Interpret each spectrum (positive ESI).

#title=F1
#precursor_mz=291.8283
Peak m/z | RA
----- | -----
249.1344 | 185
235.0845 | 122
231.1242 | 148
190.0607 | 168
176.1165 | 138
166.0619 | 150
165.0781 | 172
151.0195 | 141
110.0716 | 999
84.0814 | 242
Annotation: Small ions: 84.0814 C5H10N+. Commonly read as 84.0814 (lysine or pipecolate immonium), though other structures fit. RT 0.3 min.

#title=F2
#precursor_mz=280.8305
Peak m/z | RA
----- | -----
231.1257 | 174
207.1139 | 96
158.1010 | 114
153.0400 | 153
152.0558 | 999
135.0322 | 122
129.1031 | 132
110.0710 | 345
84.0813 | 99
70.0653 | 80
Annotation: Small ions: 70.0653 C4H8N+. RT 0.4 min.

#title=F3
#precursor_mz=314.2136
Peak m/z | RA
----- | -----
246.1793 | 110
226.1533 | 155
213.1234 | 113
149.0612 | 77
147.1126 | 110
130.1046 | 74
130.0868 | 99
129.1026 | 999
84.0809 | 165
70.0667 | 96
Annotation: Small ions: 130.0868 C6H12NO2+, 84.0809 C5H10N+. Commonly read as 84.0809 (lysine or pipecolate immonium), though other structures fit. RT 0.6 min.

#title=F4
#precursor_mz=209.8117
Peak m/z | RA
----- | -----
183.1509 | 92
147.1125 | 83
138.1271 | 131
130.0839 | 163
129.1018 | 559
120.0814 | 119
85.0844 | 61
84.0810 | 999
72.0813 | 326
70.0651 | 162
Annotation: Unknown. RT 0.6 min.

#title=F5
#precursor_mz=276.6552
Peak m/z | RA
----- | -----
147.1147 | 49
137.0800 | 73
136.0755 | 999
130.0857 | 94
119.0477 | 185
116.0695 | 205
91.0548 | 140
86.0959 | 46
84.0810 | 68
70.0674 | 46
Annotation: No confident match or formula. RT 0.7 min.

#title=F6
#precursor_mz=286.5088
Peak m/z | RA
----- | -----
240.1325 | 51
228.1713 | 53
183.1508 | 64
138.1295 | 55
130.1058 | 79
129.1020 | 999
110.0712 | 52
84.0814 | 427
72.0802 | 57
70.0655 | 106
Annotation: Small ions: 84.0814 C5H10N+, 72.0802 C4H10N+, 70.0655 C4H8N+. Commonly read as 84.0814 (lysine or pipecolate immonium), though other structures fit. RT 0.9 min.

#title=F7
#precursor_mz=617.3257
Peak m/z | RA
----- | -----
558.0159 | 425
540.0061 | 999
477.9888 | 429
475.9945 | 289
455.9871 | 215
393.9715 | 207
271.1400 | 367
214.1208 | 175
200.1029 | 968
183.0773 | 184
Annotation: Ion C25H45N8O10+, likely [M+H]+ of C25H44N8O10; structure open. Much of the strong signal is not assigned to this ion. RT 1.3 min.

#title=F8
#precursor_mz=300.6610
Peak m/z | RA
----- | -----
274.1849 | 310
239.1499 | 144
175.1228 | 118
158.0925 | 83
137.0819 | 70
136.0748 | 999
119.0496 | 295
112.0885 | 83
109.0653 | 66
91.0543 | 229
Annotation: Small ions: 91.0543 C7H7+. Commonly read as 91.0543 (benzyl or tropylium), though other structures fit. RT 1.6 min.

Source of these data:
Source given for the study: food metagenome
MS platform: maXis
Material: food
Extract: ethanol-water
Method: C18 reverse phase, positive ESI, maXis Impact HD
Study: GFOP - Food - Plate1-26;28
